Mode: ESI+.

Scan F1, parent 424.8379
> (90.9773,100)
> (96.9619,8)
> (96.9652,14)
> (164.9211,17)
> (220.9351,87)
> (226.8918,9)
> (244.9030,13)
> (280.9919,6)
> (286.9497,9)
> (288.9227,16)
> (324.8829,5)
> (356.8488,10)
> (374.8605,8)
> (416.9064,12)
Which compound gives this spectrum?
Reads as inorganic or metal-containing ion. (p = 0.80) The spectrum may be mixed. tR 33.1 min. Collision energy 27.5.

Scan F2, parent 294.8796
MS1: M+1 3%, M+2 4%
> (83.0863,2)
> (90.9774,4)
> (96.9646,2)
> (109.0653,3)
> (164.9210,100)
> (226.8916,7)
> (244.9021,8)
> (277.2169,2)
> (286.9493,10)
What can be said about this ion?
Reads as inorganic or metal-containing ion. A better scan would help confirm this. (p = 0.78). tR 33.1 min. Collision energy 27.5.

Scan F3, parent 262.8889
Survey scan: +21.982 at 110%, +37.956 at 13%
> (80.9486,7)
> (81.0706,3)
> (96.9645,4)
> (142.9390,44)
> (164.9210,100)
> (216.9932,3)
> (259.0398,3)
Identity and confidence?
Reads as inorganic or metal-containing ion. (p = 0.80). tR 33.1 min. Collision energy 27.5.

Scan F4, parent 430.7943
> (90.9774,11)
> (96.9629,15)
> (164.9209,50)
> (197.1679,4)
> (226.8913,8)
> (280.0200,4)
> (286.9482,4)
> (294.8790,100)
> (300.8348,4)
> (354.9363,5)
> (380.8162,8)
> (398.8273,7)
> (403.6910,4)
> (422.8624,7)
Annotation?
Reads as inorganic or metal-containing ion. (p = 0.80) The spectrum may be mixed. tR 33.3 min. Collision energy 27.5.

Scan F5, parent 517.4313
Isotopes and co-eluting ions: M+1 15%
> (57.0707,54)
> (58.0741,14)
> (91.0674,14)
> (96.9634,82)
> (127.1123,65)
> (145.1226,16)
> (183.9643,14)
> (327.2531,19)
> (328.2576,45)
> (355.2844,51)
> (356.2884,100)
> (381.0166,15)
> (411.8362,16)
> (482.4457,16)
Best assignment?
The ion is C29H58NO6+. What was isolated is the M+1 isotope of that ion. tR 33.2 min. Collision energy 27.5.

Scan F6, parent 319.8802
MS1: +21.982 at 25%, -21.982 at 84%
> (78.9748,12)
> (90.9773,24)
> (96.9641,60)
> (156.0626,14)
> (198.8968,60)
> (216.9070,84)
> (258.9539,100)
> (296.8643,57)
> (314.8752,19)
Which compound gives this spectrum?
Reads as inorganic or metal-containing ion. (p = 0.80). tR 33.4 min. Collision energy 27.5.

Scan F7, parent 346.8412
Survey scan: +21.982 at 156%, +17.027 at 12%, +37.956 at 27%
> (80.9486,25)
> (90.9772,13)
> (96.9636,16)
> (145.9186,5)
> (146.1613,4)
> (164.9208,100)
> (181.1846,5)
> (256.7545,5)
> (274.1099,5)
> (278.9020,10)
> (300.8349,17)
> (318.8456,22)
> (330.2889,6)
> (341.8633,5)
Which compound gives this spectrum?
Reads as inorganic or metal-containing ion. (p = 0.80). tR 33.3 min. Collision energy 27.5.

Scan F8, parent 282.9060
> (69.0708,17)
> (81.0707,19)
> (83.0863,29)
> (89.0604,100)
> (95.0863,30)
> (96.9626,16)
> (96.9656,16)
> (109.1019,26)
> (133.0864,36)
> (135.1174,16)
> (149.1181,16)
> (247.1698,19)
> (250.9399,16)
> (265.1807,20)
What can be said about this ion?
Low-mass fragments fit 81.0707 C6H9+. Formula: undetermined. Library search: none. The spectrum may be mixed. tR 33.3 min. Collision energy 27.5.

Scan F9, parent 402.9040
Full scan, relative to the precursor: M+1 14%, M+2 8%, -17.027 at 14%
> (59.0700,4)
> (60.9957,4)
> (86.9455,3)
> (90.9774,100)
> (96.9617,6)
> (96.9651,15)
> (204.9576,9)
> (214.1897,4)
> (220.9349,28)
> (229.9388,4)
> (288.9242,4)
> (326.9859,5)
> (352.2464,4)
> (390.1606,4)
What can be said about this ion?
Reads as inorganic or metal-containing ion. (p = 0.80). tR 33.1 min. Collision energy 27.5.

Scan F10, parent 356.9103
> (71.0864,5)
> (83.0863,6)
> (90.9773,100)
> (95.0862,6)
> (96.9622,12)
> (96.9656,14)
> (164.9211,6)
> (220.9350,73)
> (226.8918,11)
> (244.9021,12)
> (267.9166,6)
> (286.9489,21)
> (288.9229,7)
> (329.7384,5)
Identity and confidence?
Reads as inorganic or metal-containing ion. A better scan would help confirm this. (p = 0.78) The spectrum may be mixed. tR 33.3 min. Collision energy 27.5.

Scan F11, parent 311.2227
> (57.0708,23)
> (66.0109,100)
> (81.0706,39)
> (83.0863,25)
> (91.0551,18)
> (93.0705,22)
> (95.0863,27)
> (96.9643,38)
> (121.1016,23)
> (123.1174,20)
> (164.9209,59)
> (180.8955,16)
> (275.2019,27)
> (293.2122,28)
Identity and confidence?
Ion formula probably C18H31O4+. (p = 0.89) The spectrum may be mixed. tR 33.1 min. Collision energy 27.5.
Fragment ions: 57.0708 C4H9+; 66.0109 C4H2O+•; 81.0706 C6H9+; 83.0863 C6H11+; 91.0551 C7H7+; 93.0705 C7H9+; 95.0863 C7H11+; 121.1016 C9H13+; 123.1174 C9H15+; 275.2019 C18H27O2+ (loss of 2 H2O); 293.2122 C18H29O3+ (loss of H2O)

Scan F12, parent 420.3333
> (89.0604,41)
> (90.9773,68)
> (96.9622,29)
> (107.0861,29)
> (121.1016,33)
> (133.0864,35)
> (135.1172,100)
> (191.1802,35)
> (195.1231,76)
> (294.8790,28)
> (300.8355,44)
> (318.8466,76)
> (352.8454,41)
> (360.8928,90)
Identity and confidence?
Ion formula probably C22H46NO6+. This spectrum alone may not be enough to confirm it. Much of the strong signal is not assigned to this ion. The spectrum may be mixed. tR 33.4 min. Collision energy 27.5.

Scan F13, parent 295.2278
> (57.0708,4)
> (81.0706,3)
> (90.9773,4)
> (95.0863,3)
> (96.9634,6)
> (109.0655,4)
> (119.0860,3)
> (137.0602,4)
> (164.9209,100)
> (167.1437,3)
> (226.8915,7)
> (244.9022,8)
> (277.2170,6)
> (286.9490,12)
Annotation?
Ion C18H31O3+, likely [M+H]+ of C18H30O3; structure open. Much of the strong signal is not assigned to this ion. The spectrum may be mixed. tR 33.2 min. Collision energy 27.5.

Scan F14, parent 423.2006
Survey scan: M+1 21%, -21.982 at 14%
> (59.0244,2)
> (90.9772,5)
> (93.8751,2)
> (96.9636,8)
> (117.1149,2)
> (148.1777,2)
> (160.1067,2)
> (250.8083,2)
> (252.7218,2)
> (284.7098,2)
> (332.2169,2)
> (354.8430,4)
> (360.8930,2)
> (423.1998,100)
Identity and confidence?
The ion is C20H32NaO8+. Another ion of the same compound would help confirm this. tR 33.2 min. Collision energy 27.5.

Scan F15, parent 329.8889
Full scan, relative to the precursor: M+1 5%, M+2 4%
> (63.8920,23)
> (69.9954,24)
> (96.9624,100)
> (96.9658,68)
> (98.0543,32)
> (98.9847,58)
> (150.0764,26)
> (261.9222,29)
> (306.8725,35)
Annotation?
Reads as inorganic or metal-containing ion. (p = 0.80). tR 33.4 min. Collision energy 27.5.

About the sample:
Sample origin: Homo sapiens
Mass spectrometer: Thermo Q Exactive Orbitrap
Study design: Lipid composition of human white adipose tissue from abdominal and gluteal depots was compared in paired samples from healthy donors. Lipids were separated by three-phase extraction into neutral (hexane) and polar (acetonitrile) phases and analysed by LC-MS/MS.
Extract: acetonitrile phase (polar lipids)
Clinical group: healthy
Material: adipose tissue
Run details: extraction phase: ACN; chromatography: Reversed phase; Thermo Accucore C18 (150 x 2.1mm,2.6um)
Data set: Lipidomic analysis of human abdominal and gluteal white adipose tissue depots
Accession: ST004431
